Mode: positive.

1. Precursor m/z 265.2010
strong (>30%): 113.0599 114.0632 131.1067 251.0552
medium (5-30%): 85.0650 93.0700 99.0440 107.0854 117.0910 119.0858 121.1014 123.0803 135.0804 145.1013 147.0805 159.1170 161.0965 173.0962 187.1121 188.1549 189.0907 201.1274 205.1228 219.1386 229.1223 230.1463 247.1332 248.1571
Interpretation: Low-mass fragments fit 131.1067 C7H15O2+, 117.0910 C6H13O2+. Formula: undetermined. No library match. Eluted at 5.9 min.

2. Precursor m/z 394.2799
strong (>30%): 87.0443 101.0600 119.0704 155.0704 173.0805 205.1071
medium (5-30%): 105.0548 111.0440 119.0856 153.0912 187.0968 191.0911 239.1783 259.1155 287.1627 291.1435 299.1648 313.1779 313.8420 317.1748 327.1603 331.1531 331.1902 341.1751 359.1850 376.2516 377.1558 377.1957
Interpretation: Tentative formulas, best first: C19H40NO7+ 0.62. The first would be C19H36O7 as [M+NH4]+. Under C19H40NO7+: main product ions: 205.1071 C9H17O5+, 191.0911 C8H15O5+, 187.0968 C9H15O4+, 173.0805 C8H13O4+, 155.0704 C8H11O3+, 153.0912 C9H13O2+, 119.0856 C9H11+, 119.0704 C5H11O3+, 111.0440 C6H7O2+, 105.0548 C4H9O3+, 101.0600 C5H9O2+, 87.0443 C4H7O2+. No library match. Eluted at 7.6 min.

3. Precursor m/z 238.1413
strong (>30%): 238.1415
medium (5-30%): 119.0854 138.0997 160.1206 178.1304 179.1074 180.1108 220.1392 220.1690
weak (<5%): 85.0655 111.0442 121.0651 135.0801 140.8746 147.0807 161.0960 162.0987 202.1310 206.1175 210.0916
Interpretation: Composition C11H21NNaO3+; not identified further. Another ion of the same compound would help confirm this. Eluted at 7.1 min.

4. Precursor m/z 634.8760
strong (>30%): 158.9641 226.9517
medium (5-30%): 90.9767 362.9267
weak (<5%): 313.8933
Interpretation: Likely inorganic or metal-containing ion. (p = 0.80). Eluted at 0.6 min.

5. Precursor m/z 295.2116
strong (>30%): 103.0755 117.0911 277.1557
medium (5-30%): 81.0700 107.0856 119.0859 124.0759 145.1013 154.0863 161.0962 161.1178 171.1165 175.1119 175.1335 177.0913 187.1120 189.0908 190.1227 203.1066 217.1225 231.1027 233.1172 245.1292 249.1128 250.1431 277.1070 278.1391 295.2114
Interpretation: Ion C14H31O6+, likely [M+H]+ of C14H30O6; structure open. (p = 0.83). Eluted at 4.9 min.
Assigned peaks: 295.2114: C14H31O6+ precursor; 175.1335: C9H19O3+; 161.1178: C8H17O3+; 161.0962: C11H13O+; 145.1013: C11H13+; 119.0859: C9H11+; 117.0911: C6H13O2+; 107.0856: C8H11+; 103.0755: C5H11O2+; 81.0700: C6H9+

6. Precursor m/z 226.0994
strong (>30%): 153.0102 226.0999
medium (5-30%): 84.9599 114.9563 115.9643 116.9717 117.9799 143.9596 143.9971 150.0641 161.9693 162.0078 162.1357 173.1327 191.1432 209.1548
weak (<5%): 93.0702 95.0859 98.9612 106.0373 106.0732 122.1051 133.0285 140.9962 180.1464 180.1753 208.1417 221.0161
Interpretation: Composition C12H17ClNO+; not identified further. Eluted at 8.3 min.

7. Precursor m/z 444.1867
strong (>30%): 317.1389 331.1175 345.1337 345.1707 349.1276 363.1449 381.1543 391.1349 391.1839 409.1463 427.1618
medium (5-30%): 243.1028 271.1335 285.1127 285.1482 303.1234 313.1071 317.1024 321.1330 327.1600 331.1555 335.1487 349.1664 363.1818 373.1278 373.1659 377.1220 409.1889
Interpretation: Composition C20H30NO10+; not identified further. (p = 1.00). Eluted at 5.3 min.
Assigned peaks: 427.1618: C20H27O10+; 391.1839: C17H29NO9+•; 381.1543: C19H25O8+; 373.1278: C20H21O7+; 363.1449: C19H23O7+; 349.1276: C18H21O7+; 345.1337: C19H21O6+; 335.1487: C18H23O6+; 331.1175: C18H19O6+; 321.1330: C17H21O6+; 317.1389: C18H21O5+; 317.1024: C17H17O6+; 313.1071: C18H17O5+; 303.1234: C17H19O5+; 285.1482: C18H21O3+; 285.1127: C17H17O4+; 271.1335: C17H19O3+; 243.1028: C15H15O3+

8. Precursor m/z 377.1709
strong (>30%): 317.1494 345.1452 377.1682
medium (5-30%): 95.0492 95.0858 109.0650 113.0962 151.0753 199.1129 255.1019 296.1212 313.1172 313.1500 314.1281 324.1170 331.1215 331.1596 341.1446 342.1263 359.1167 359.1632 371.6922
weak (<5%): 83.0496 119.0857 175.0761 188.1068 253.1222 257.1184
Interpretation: Mass differences fit CH4O to 345.1452, C2H4O2 to 317.1494. Tentative formulas, best first: C19H25N2O6+ 0.56. The first would be C19H24N2O6 as [M+H]+. Under C19H25N2O6+: assigned ions: 345.1452 C18H21N2O5+, 317.1494 C17H21N2O4+, 257.1184 C16H17O3+, 255.1019 C16H15O3+, 253.1222 C17H17O2+, 199.1129 C14H15O+, 188.1068 C12H14NO+, 175.0761 C11H11O2+, 151.0753 C9H11O2+, 119.0857 C9H11+, 113.0962 C7H13O+, 109.0650 C7H9O+, 95.0858 C7H11+, 95.0492 C6H7O+, 83.0496 C5H7O+. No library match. Eluted at 4.0 min.

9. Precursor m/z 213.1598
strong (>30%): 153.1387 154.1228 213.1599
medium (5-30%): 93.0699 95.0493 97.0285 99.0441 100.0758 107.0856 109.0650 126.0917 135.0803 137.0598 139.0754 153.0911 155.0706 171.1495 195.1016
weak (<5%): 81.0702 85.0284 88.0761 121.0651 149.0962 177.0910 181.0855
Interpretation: Ion C11H21N2O2+, likely [M+H]+ of C11H20N2O2; structure open. (p = 0.85). Eluted at 3.8 min.
Assigned peaks: 213.1599: C11H21N2O2+ precursor; 171.1495: C9H19N2O+; 154.1228: C9H16NO+; 153.1387: C9H17N2+; 153.0911: C9H13O2+; 139.0754: C8H11O2+; 135.0803: C9H11O+; 126.0917: C7H12NO+; 121.0651: C8H9O+; 109.0650: C7H9O+; 107.0856: C8H11+; 100.0758: C5H10NO+; 99.0441: C5H7O2+; 97.0285: C5H5O2+; 95.0493: C6H7O+; 93.0699: C7H9+
Ranked candidates for C11H20N2O2 [M+H]+: 22% N-[3-(2-oxoazepan-1-yl)propyl]acetamide, CC(=O)NCCCN1CCCCCC1=O; 78% other

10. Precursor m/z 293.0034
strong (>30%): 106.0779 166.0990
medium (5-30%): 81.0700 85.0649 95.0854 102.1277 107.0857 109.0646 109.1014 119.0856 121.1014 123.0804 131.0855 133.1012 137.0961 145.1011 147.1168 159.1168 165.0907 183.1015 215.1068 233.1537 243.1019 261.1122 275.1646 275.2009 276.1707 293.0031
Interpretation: Low-mass fragments fit 85.0649 C5H9O+, 81.0700 C6H9+. Formula: undetermined. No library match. Eluted at 8.3 min.

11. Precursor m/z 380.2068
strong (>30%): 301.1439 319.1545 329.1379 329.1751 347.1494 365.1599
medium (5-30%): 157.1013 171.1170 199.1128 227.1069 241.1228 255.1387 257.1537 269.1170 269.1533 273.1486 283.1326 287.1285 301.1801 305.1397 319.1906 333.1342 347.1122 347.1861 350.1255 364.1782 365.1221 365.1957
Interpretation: Ion C20H30NO6+, likely [M+NH4]+ of C20H26O6; structure open. Eluted at 6.0 min.

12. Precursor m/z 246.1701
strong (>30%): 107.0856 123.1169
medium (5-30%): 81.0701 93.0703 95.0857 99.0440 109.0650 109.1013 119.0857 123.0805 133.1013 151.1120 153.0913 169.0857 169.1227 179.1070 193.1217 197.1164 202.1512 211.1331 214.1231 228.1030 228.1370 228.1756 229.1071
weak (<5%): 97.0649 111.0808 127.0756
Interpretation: Ion C12H24NO4+, likely [M+NH4]+ of C12H20O4; structure open. (p = 0.87). Eluted at 5.9 min.
Assigned peaks: 211.1331: C12H19O3+; 193.1217: C12H17O2+; 179.1070: C11H15O2+; 169.1227: C10H17O2+; 169.0857: C9H13O3+; 153.0913: C9H13O2+; 151.1120: C10H15O+; 133.1013: C10H13+; 127.0756: C7H11O2+; 123.1169: C9H15+; 123.0805: C8H11O+; 119.0857: C9H11+; 111.0808: C7H11O+; 109.1013: C8H13+; 109.0650: C7H9O+; 107.0856: C8H11+; 99.0440: C5H7O2+; 97.0649: C6H9O+; 95.0857: C7H11+; 93.0703: C7H9+; 81.0701: C6H9+

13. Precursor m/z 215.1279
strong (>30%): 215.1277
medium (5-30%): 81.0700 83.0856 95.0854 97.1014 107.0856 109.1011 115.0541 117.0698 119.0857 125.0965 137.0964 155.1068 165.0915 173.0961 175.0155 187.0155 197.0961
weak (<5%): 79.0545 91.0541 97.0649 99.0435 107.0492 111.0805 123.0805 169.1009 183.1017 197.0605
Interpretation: Ion C11H19O4+, likely [M+H]+ of C11H18O4; structure open. (p = 0.79). Eluted at 7.1 min.
Assigned peaks: 215.1277: C11H19O4+ precursor; 183.1017: C10H15O3+; 165.0915: C10H13O2+; 155.1068: C9H15O2+; 137.0964: C9H13O+; 125.0965: C8H13O+; 123.0805: C8H11O+; 119.0857: C9H11+; 117.0698: C9H9+; 115.0541: C9H7+; 111.0805: C7H11O+; 109.1011: C8H13+; 107.0856: C8H11+; 107.0492: C7H7O+; 99.0435: C5H7O2+; 97.1014: C7H13+; 97.0649: C6H9O+; 95.0854: C7H11+; 91.0541: C7H7+; 83.0856: C6H11+; 81.0700: C6H9+; 79.0545: C6H7+

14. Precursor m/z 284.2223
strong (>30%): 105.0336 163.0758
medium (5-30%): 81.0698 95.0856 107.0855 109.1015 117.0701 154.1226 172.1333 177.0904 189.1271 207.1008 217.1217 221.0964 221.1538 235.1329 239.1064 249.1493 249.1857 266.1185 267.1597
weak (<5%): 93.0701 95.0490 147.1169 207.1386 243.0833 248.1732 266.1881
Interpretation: Ion formula probably C16H30NO3+. (p = 0.85). Eluted at 9.2 min.
Assigned peaks: 249.1857: C16H25O2+; 221.1538: C14H21O2+; 207.1386: C13H19O2+; 189.1271: C13H17O+; 172.1333: C9H18NO2+; 154.1226: C9H16NO+; 147.1169: C11H15+; 117.0701: C9H9+; 109.1015: C8H13+; 107.0855: C8H11+; 105.0336: C7H5O+; 95.0856: C7H11+; 95.0490: C6H7O+; 93.0701: C7H9+; 81.0698: C6H9+

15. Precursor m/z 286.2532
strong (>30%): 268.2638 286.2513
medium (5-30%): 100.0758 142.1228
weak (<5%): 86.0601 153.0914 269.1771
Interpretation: Formula: undetermined. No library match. Eluted at 9.3 min.

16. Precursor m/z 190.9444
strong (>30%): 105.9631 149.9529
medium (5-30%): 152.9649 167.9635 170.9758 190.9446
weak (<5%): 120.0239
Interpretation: Likely inorganic or metal-containing ion. (p = 0.80). Eluted at 0.6 min.

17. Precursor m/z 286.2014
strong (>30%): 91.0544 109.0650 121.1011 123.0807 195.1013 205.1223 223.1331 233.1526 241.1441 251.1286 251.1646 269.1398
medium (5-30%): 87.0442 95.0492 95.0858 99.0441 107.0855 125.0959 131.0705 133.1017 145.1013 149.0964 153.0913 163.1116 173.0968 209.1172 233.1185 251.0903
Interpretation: Ion C15H28NO4+, likely [M+NH4]+ of C15H24O4; structure open. (p = 0.85). Eluted at 6.0 min.
Assigned peaks: 251.1646: C15H23O3+; 241.1441: C13H21O4+; 223.1331: C13H19O3+; 209.1172: C12H17O3+; 205.1223: C13H17O2+; 173.0968: C12H13O+; 153.0913: C9H13O2+; 149.0964: C10H13O+; 145.1013: C11H13+; 133.1017: C10H13+; 131.0705: C6H11O3+; 125.0959: C8H13O+; 123.0807: C8H11O+; 121.1011: C9H13+; 109.0650: C7H9O+; 107.0855: C8H11+; 99.0441: C5H7O2+; 95.0858: C7H11+; 95.0492: C6H7O+; 91.0544: C7H7+; 87.0442: C4H7O2+

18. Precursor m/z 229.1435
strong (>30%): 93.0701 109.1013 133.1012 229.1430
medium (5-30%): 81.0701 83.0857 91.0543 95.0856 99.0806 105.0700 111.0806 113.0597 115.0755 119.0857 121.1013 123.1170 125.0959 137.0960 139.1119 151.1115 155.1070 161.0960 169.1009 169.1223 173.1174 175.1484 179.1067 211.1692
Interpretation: Composition C12H21O4+; not identified further. This scan alone may not settle the call. (p = 0.98). Eluted at 7.6 min.
Assigned peaks: 229.1430: C12H21O4+ precursor; 179.1067: C11H15O2+; 173.1174: C9H17O3+; 169.1223: C10H17O2+; 161.0960: C11H13O+; 155.1070: C9H15O2+; 151.1115: C10H15O+; 139.1119: C9H15O+; 137.0960: C9H13O+; 133.1012: C10H13+; 125.0959: C8H13O+; 123.1170: C9H15+; 121.1013: C9H13+; 119.0857: C9H11+; 115.0755: C6H11O2+; 113.0597: C6H9O2+; 111.0806: C7H11O+; 109.1013: C8H13+; 105.0700: C8H9+; 99.0806: C6H11O+; 95.0856: C7H11+; 93.0701: C7H9+; 91.0543: C7H7+; 83.0857: C6H11+; 81.0701: C6H9+

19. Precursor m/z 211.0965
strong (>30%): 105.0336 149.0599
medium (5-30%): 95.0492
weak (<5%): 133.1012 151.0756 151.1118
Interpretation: [M+H]+ of C11H14O4; best candidate, uncertain: 2-(2-Hydroxyethoxy)ethyl benzoate, O=C(OCCOCCO)c1ccccc1. Likely class: Benzene and substituted derivatives. (p = 0.56). Eluted at 6.1 min.
Assigned peaks: 149.0599: C9H9O2+; 105.0336: C7H5O+; 95.0492: C6H7O+
Ranked candidates for C11H14O4 [M+H]+: 56% 2-(2-Hydroxyethoxy)ethyl benzoate, O=C(OCCOCCO)c1ccccc1; 44% other

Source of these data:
Source given for the study: environmental samples
Instrument: Q Exactive
Sample: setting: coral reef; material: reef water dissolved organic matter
Project: Moorea2021 Diel PearlJam Recharge
Repository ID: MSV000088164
